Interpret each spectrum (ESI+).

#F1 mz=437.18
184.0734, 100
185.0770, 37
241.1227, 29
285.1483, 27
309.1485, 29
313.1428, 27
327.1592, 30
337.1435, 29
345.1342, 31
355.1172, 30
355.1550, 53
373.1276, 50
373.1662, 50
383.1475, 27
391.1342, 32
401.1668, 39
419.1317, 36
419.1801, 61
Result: Unassigned. Eluted at 4.7 min.

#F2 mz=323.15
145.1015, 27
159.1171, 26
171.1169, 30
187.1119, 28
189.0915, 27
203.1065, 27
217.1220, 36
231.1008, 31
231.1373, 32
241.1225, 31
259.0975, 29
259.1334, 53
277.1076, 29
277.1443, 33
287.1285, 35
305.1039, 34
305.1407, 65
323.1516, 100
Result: Small ions: 171.1169 C13H15+, 159.1171 C12H15+. Eluted at 4.7 min.

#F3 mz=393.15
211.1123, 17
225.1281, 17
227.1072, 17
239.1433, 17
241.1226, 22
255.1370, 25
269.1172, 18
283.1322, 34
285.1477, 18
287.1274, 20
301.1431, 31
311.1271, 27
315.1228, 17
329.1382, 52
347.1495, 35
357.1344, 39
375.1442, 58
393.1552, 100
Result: Probably not a sample metabolite as such: calcium adduct ion, CaC15H31NO6S+. Eluted at 4.7 min.

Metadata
Source given for the study: environmental samples
MS platform: Q Exactive
Method: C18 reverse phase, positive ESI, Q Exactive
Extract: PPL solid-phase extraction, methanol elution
Material: seawater dissolved organic matter
Latitude and longitude as deposited: 34.85 N, 121.46 W
Study: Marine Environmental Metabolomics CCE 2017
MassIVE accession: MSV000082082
